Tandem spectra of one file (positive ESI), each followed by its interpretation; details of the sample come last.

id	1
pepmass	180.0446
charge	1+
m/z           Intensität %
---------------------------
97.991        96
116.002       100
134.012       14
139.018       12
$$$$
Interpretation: Reads as calcium adduct ion (CaC6H10N3O+). RT 5.9 min.

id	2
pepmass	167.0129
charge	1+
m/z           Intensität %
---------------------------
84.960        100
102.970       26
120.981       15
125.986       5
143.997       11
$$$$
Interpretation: Reads as inorganic or metal-containing ion. RT 6.2 min.

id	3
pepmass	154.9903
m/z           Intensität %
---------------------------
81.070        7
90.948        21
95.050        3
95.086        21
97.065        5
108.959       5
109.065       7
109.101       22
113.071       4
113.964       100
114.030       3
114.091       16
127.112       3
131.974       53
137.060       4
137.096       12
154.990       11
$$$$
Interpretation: Reads as iron adduct ion (FeC4H7N2O+). RT 6.2 min.

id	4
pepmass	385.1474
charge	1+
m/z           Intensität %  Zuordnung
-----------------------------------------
127.037       3             C4H8NaO3+
195.063       23            C8H12NaO4+
213.074       34            C8H14NaO5+
281.100       34            C12H18NaO6+
299.110       27            C12H20NaO7+
305.291       2
385.147       100           C16H26NaO9+ precursor
$$$$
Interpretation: [M+Na]+ of C16H26O9; best candidate, uncertain: CC(O)CC(=O)OC(C)CC(=O)OC(C)CC(=O)OC(C)CC(=O)O. Likely class: Carboxylic acids and derivatives. RT 6.2 min.
Possible structures for C16H26O9 [M+Na]+ (probability): CC(O)CC(=O)OC(C)CC(=O)OC(C)CC(=O)OC(C)CC(=O)O: 62%; something else: 38%

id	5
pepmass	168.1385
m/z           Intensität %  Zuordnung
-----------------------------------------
83.086        7             C6H11+
84.960        10
85.963        2
86.060        53            C4H8NO+
102.970       3
168.139       100           C10H18NO+ precursor
$$$$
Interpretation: Ion C10H18NO+, likely [M+H]+ of C10H17NO; structure open. RT 6.4 min.
Possible structures for C10H17NO [M+H]+ (probability): 1-Cyclohexylpyrrolidin-2-one, O=C1CCCN1C1CCCCC1: 12%; something else: 88%

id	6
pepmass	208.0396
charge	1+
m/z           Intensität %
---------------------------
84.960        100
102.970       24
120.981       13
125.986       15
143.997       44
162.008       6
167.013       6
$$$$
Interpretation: Reads as calcium adduct ion (CaC7H10N3O2+). RT 6.4 min.

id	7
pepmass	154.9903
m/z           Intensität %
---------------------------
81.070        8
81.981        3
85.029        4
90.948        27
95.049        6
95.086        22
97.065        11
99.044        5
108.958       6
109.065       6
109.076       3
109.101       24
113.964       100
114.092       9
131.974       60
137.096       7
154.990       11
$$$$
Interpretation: Reads as iron adduct ion (FeC4H7N2O+). RT 6.6 min.

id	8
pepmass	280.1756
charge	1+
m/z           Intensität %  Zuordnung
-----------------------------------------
91.076        20            C4H11O2+
101.023       34            C4H5O3+
119.034       8             C4H7O4+
159.065       37
173.081       100
191.091       70            C8H15O5+
219.057       11
220.061       22
231.124       10            C11H19O5+
263.149       70            C12H23O6+
$$$$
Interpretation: Ion C12H26NO6+, likely [M+NH4]+ of C12H22O6; structure open. RT 6.7 min.
Possible structures for C12H22O6 [M+NH4]+ (probability): bis(2-methoxypropyl) butanedioate, COC(C)COC(=O)CCC(=O)OCC(C)OC: 15%; bis(3-methoxypropyl) butanedioate, COCCCOC(=O)CCC(=O)OCCCOC (in silico): 13%; bis(2-methoxypropyl) 2-methylpropanedioate, COC(C)COC(=O)C(C)C(=O)OCC(C)OC: 3%; bis(1-methoxypropan-2-yl) butanedioate, COCC(C)OC(=O)CCC(=O)OC(C)COC (in silico): 3%; something else: 66%

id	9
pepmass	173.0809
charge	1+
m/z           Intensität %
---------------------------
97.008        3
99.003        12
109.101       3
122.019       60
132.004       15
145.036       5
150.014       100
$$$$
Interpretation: The ion is C8H13O4+. This ion alone may not settle the call. Some main peaks are unassigned, so the spectrum may be mixed. RT 6.7 min.

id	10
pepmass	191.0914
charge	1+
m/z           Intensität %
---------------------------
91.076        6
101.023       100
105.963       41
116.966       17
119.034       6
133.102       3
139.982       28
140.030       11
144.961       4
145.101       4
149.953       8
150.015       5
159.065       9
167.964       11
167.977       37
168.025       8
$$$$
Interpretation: Ion C8H15O5+, likely [M+H]+ of C8H14O5; structure open. Some main peaks are unassigned, so the spectrum may be mixed. RT 6.7 min.

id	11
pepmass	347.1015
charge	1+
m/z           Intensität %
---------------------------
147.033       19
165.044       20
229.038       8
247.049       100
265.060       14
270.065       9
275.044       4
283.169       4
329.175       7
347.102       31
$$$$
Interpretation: Reads as calcium adduct ion (CaC13H23O8+). RT 6.7 min.

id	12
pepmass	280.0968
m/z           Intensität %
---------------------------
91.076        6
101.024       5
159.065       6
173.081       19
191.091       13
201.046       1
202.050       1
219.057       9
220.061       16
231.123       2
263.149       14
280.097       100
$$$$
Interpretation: Best ion formula, uncertain: C18H16OP+. The selected precursor is its M+1 isotope peak. RT 6.7 min.

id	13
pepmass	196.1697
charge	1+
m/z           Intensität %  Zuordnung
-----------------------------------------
84.045        21            C4H6NO+
113.964       17
131.974       9
140.107       100           C8H14NO+
196.170       99            C12H22NO+ precursor
$$$$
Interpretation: Ion C12H22NO+, likely [M+H]+ of C12H21NO; structure open. RT 6.8 min.

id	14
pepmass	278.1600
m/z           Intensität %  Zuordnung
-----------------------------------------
91.076        4             C4H11O2+
99.008        19            C4H3O3+
117.018       28            C4H5O4+
133.050       3
157.050       22
158.053       15
189.076       100           C8H13O5+
216.224       4
261.135       25
$$$$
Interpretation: Ion C12H24NO6+, likely [M+NH4]+ of C12H20O6; structure open. RT 6.8 min.

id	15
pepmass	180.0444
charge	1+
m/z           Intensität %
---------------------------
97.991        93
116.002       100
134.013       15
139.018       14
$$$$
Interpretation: Reads as calcium adduct ion (CaC6H10N3O+). RT 6.8 min.

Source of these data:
Source given for the study: environmental samples
Mass spectrometer: Q Exactive
Run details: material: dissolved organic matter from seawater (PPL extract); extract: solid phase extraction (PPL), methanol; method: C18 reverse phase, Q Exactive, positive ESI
Title: Lab ETNP 2017 and 2018
Accession: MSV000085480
